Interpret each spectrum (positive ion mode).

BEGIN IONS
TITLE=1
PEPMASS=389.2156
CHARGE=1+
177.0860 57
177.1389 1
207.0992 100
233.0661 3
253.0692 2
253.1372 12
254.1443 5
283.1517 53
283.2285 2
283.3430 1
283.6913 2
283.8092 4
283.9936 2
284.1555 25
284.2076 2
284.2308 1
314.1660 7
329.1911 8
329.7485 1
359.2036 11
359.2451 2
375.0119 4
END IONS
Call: C15H29N6O6+; most likely C15H28N6O6 as [M+H]+. No structure assigned. Eluted at 2.9 min.
Peak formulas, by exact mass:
177.0860 C6H13N2O4+
207.0992 C8H11N6O+
254.1443 C7H20N5O5+
283.1517 C11H19N6O3+
329.1911 C13H25N6O4+ (loss of C2H4O2)
359.2036 C14H27N6O5+ (loss of CH2O)
Structure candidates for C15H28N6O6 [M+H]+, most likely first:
COCN(COC)c1nc(N(COC)COC)nc(N2COC(C)OC2)n1: 9%
COCN(CC=O)c1nc(N(COC)COC)nc(N(COC)COC)n1: 6%
other: 85%

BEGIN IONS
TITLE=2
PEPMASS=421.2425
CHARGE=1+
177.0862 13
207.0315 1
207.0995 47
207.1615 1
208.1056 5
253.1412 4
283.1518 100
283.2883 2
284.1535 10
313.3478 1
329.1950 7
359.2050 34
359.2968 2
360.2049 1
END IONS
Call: [M+H]+ of C16H32N6O7, probably COCOCN(COC)c1nc(N(COC)COC)nc(N(COC)COC)n1. Eluted at 2.9 min.
Peak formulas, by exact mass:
177.0862 C6H13N2O4+
207.0995 C8H11N6O+
359.2050 C14H27N6O5+ (*CN(COC)c1nc(N(COC)COC)nc(N(COC)COC)n1)
Structure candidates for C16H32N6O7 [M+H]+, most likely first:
COCOCN(COC)c1nc(N(COC)COC)nc(N(COC)COC)n1: 73%
other: 27%

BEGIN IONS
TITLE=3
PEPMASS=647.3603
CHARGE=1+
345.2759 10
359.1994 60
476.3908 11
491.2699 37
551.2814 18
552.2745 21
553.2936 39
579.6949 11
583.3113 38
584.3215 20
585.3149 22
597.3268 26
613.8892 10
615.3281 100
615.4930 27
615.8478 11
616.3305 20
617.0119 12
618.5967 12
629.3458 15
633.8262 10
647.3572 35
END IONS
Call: C40H47N4O4+; most likely C40H46N4O4 as [M+H]+. No structure assigned. Eluted at 3.1 min.
Peak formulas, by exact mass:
359.1994 C25H27O2+
551.2814 C37H35N4O+ (loss of C3H12O3)
553.2936 C37H37N4O+ (loss of C3H10O3)
615.3281 C39H43N4O3+ (loss of CH4O)
629.3458 C40H45N4O3+ (loss of H2O)
647.3572 precursor
Structure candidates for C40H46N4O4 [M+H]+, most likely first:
CCC12C=CCN3CCC4(c5ccccc5NC45OC4(CC)CC67CC(C(=O)OC)=C8Nc9ccccc9C8(CCN6C4C5C1)C7O)C32: 19%
CCC12CC34CC(C(=O)OC)=C5Nc6ccccc6C56CCN3C1C1CC3(C(C)O)CCCN5CCC7(c8ccccc8N(C64)C17O2)C53 (in silico): 3%
other: 78%

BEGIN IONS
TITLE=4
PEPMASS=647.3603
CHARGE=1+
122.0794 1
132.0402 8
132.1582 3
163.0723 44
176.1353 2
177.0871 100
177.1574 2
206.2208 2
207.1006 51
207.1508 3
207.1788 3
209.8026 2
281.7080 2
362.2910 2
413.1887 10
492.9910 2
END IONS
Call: Best ion formula, uncertain: C40H47N4O4+. Eluted at 3.1 min.
Peak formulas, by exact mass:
132.0402 C3H6N3O3+
163.0723 C5H11N2O4+
177.0871 C6H13N2O4+
207.1006 C12H15O3+
413.1887 C31H25O+

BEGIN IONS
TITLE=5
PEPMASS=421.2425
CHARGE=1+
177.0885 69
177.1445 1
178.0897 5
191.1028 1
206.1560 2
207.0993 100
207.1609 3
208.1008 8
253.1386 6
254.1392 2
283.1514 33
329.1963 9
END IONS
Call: [M+H]+ of C16H32N6O7, probably COCOCN(COC)c1nc(N(COC)COC)nc(N(COC)COC)n1. Eluted at 2.9 min.
Peak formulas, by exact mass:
177.0885 C7H9N6+
207.0993 C8H11N6O+
253.1386 C9H21N2O6+
Structure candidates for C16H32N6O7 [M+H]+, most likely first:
COCOCN(COC)c1nc(N(COC)COC)nc(N(COC)COC)n1: 76%
other: 24%

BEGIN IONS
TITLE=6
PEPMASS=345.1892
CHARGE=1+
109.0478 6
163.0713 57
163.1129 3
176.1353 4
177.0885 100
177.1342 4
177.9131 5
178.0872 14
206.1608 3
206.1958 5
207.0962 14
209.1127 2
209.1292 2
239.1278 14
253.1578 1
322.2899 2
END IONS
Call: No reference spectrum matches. No formula scored well. Eluted at 2.5 min.

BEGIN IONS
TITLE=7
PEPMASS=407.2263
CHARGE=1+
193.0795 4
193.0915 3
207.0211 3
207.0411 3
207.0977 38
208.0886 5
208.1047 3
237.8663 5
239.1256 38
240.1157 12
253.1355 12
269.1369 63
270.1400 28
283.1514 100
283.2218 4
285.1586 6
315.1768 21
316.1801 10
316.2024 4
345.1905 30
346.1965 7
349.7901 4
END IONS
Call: C15H31N6O7+; most likely C15H30N6O7 as [M+H]+. No structure assigned. A better scan would help confirm this. Eluted at 2.6 min.
Peak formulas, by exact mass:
283.2218 C13H27N6O+
315.1768 C12H23N6O4+ (loss of C3H8O3)
Structure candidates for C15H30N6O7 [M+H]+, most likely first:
COCOCN(COC)c1nc(N(CO)COC)nc(N(COC)COC)n1: 31%
other: 69%

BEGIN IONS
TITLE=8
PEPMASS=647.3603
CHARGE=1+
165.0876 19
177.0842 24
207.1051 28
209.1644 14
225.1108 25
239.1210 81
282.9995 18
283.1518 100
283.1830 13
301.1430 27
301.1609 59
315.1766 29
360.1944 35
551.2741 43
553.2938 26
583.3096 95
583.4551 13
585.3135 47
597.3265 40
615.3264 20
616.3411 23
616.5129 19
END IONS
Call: Best ion formula, uncertain: C40H47N4O4+. A better scan would help confirm this. Eluted at 3.1 min.
Peak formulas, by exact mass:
165.0876 C5H13N2O4+
207.1051 C15H13N+•
209.1644 C12H21N2O+
225.1108 C12H17O4+
283.1518 C13H21N3O4+•
360.1944 C24H26NO2+
551.2741 C34H37N3O4+•
553.2938 C37H37N4O+ (loss of C3H10O3)
583.3096 C38H39N4O2+ (loss of C2H8O2)
585.3135 C39H41N2O3+ (loss of CH6N2O)
616.3411 C39H44N4O3+•

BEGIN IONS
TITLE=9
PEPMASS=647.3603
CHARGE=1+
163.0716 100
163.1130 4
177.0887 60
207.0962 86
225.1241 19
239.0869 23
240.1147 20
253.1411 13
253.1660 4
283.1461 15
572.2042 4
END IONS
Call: Best ion formula, uncertain: C24H47N12O9+. Eluted at 3.1 min.
Peak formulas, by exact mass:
177.0887 C7H9N6+
207.0962 C7H15N2O5+
225.1241 C11H17N2O3+
Structure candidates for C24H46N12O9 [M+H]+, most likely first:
COCN(COC)c1nc(NCOCNc2nc(N(COC)COC)nc(N(COC)COC)n2)nc(N(COC)COC)n1: 33%
other: 67%

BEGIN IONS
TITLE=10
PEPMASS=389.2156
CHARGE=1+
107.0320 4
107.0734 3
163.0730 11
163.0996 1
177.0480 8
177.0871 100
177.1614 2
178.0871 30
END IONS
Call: C15H29N6O6+; most likely C15H28N6O6 as [M+H]+. No structure assigned. A better scan would help confirm this. Eluted at 2.9 min.
Peak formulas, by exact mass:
163.0730 C6H7N6+
178.0871 C10H12NO2+
Structure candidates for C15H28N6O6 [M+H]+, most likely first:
COCN(COC)c1nc(N(COC)COC)nc(N2COC(C)OC2)n1: 7%
COCN(CC=O)c1nc(N(COC)COC)nc(N(COC)COC)n1: 5%
other: 88%

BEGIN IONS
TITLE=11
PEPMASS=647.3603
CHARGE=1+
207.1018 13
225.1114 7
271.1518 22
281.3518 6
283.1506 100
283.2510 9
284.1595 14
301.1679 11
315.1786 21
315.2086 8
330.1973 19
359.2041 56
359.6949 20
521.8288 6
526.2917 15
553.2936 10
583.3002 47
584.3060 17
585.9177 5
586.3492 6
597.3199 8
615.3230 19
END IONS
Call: Best ion formula, uncertain: C40H47N4O4+. A better scan would help confirm this. Eluted at 3.1 min.
Peak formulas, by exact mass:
207.1018 C12H15O3+
271.1518 C12H21N3O4+•
283.1506 C13H21N3O4+•
284.1595 C13H22N3O4+
301.1679 C21H21N2+
315.1786 C17H23N4O2+
315.2086 C24H27+
526.2917 C34H40NO4+
553.2936 C37H37N4O+ (loss of C3H10O3)
597.3199 C39H41N4O2+ (loss of CH6O2)
Structure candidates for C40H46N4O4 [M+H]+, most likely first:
CCC12C=CCN3CCC4(c5ccccc5NC45OC4(CC)CC67CC(C(=O)OC)=C8Nc9ccccc9C8(CCN6C4C5C1)C7O)C32: 15%
CCC12CC34CC(C(=O)OC)=C5Nc6ccccc6C56CCN3C1C1CC3(C(C)O)CCCN5CCC7(c8ccccc8N(C64)C17O2)C53 (in silico): 3%
other: 82%

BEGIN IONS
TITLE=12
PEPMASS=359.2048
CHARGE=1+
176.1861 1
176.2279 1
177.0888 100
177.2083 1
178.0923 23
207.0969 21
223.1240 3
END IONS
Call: The ion is C14H27N6O5+. Class: Organonitrogen compounds. A better scan would help confirm this. Eluted at 2.7 min.
Peak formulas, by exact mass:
177.0888 C7H9N6+
207.0969 C7H15N2O5+
Structure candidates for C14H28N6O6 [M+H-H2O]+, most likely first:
COCN(CO)c1nc(N(COC)COC)nc(N(COC)COC)n1: 30%
other: 70%

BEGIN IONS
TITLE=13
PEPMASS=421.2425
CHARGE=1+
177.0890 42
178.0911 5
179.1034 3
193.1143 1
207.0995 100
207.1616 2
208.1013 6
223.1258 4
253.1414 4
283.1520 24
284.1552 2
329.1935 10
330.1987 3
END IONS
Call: [M+H]+ of C16H32N6O7, probably COCOCN(COC)c1nc(N(COC)COC)nc(N(COC)COC)n1. Eluted at 2.9 min.
Peak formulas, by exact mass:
207.0995 C8H11N6O+
329.1935 C13H25N6O4+ (loss of C3H8O3)
Structure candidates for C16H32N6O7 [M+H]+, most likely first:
COCOCN(COC)c1nc(N(COC)COC)nc(N(COC)COC)n1: 76%
other: 24%

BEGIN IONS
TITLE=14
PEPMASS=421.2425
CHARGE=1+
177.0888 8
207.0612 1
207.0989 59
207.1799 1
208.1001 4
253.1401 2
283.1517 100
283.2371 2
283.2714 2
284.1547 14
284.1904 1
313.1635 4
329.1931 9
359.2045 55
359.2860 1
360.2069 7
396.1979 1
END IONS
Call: [M+H]+ of C16H32N6O7, probably COCOCN(COC)c1nc(N(COC)COC)nc(N(COC)COC)n1. Eluted at 2.9 min.
Peak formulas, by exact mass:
177.0888 C7H9N6+
207.0989 C8H11N6O+
329.1931 C13H25N6O4+ (loss of C3H8O3)
359.2045 C14H27N6O5+ (*CN(COC)c1nc(N(COC)COC)nc(N(COC)COC)n1)
Structure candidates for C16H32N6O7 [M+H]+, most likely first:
COCOCN(COC)c1nc(N(COC)COC)nc(N(COC)COC)n1: 74%
other: 26%

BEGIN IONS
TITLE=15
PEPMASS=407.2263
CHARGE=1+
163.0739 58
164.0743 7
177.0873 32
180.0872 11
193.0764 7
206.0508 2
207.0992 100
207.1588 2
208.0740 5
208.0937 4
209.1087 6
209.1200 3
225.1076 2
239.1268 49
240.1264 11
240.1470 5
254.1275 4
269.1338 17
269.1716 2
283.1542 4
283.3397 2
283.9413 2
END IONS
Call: C15H31N6O7+; most likely C15H30N6O7 as [M+H]+. No structure assigned. A better scan would help confirm this. Eluted at 2.6 min.
Peak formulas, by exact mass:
193.0764 C13H9N2+
207.0992 C8H11N6O+
269.1338 C9H21N2O7+
Structure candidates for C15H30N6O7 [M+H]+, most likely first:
COCOCN(COC)c1nc(N(CO)COC)nc(N(COC)COC)n1: 31%
other: 69%

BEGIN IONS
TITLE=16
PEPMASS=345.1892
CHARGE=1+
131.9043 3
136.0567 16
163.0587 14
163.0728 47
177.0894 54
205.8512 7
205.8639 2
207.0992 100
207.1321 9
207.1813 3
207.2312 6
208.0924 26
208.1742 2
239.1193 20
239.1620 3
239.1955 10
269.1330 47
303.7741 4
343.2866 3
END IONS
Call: Best ion formula, uncertain: C13H25N6O5+. Another ion of the same compound would help confirm this. Eluted at 2.5 min.
Peak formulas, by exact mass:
163.0728 C6H7N6+
207.0992 C10H13N3O2+•
208.0924 C6H14N3O5+

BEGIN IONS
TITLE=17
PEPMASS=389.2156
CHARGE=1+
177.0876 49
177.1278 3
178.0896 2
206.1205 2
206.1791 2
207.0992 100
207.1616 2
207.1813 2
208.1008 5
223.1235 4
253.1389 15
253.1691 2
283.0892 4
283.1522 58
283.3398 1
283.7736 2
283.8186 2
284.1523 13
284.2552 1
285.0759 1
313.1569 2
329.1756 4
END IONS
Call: C15H29N6O6+; most likely C15H28N6O6 as [M+H]+. No structure assigned. Eluted at 2.9 min.
Peak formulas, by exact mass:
207.0992 C8H11N6O+
Structure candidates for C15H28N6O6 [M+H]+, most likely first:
COCN(COC)c1nc(N(COC)COC)nc(N2COC(C)OC2)n1: 9%
COCN(CC=O)c1nc(N(COC)COC)nc(N(COC)COC)n1: 6%
other: 85%

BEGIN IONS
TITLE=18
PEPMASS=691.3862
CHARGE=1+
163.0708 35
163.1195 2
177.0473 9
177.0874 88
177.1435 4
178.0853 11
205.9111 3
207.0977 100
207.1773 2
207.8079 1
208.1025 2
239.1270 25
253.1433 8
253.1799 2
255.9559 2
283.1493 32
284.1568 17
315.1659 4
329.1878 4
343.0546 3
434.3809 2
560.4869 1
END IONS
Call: Best ion formula, uncertain: C42H51N4O5+. A better scan would help confirm this. Eluted at 3.4 min.
Peak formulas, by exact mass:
163.0708 C5H11N2O4+
177.0874 C6H13N2O4+
178.0853 C10H12NO2+
207.0977 C7H15N2O5+
283.1493 C22H19+
284.1568 C22H20+•
Structure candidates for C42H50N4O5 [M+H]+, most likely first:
CCC12CC3CC4(CN5CCC67C(=C(C(=O)OC)CC8(CCOC48)C56)Nc4ccccc47)CN4c5ccccc5C5(CCN(CC(O)C1O)C25)C34: 4%
CCc1c(CC)c2cc3nc(cc4[nH]c(cc5nc(cc1[nH]2)C(=O)C5(CC)CC)c(CC)c4CC)C1=CCC(C(=O)OC)=C(C(=O)OC)C13CC: 3%
CCc1c(CC)c2cc3nc(cc4[nH]c(cc5nc(cc1[nH]2)C(=O)C5(CC)CC)c(CC)c4CC)C1(CC)C3=CCC(C(=O)OC)=C1C(=O)OC: 3%
other: 90%

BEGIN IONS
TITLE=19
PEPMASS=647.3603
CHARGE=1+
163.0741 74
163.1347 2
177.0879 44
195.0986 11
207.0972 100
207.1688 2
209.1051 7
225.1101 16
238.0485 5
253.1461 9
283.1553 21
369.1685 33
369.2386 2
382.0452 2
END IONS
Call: Best ion formula, uncertain: C24H47N12O9+. Eluted at 3.1 min.
Peak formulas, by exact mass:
163.0741 C10H11O2+
Structure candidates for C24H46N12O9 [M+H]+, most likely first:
COCN(COC)c1nc(NCOCNc2nc(N(COC)COC)nc(N(COC)COC)n2)nc(N(COC)COC)n1: 33%
other: 67%

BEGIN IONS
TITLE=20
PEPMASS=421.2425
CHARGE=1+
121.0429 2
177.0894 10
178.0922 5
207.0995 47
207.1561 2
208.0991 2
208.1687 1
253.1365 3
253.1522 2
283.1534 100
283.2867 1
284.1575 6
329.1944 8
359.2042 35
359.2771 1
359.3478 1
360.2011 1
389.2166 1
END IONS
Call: [M+H]+ of C16H32N6O7, probably COCOCN(COC)c1nc(N(COC)COC)nc(N(COC)COC)n1. Eluted at 2.9 min.
Peak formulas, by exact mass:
207.0995 C8H11N6O+
359.2042 C14H27N6O5+ (*CN(COC)c1nc(N(COC)COC)nc(N(COC)COC)n1)
Structure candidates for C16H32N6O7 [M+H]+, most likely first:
COCOCN(COC)c1nc(N(COC)COC)nc(N(COC)COC)n1: 74%
other: 26%

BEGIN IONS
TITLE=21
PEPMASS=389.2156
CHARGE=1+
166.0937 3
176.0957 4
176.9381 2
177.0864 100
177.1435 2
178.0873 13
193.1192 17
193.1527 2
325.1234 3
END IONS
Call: C15H29N6O6+; most likely C15H28N6O6 as [M+H]+. No structure assigned. A better scan would help confirm this. Eluted at 2.9 min.
Peak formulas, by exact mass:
177.0864 C6H13N2O4+
Structure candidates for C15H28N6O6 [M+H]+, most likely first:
COCN(COC)c1nc(N(COC)COC)nc(N2COC(C)OC2)n1: 7%
COCN(CC=O)c1nc(N(COC)COC)nc(N(COC)COC)n1: 5%
other: 88%

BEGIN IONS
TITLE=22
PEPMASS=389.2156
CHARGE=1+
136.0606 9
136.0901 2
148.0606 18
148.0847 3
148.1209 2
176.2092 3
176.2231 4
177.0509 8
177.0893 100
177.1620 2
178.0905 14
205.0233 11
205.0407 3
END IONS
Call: C15H29N6O6+; most likely C15H28N6O6 as [M+H]+. No structure assigned. A better scan would help confirm this. Eluted at 2.9 min.
Peak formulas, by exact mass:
205.0233 C9H5N2O4+
Structure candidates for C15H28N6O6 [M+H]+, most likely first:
COCN(COC)c1nc(N(COC)COC)nc(N2COC(C)OC2)n1: 7%
COCN(CC=O)c1nc(N(COC)COC)nc(N(COC)COC)n1: 5%
other: 88%

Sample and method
Source: Salinispora vitiensis
Instrument: 6520 Quadrupole Time-of-Flight LC/MS
This injection: extract: ethyl acetate; setting: isolation site: Fiji; time: day 12; strain: CNS_801; medium: A1 medium
Study: Salinispora chemotyping project
Keywords: salinispora
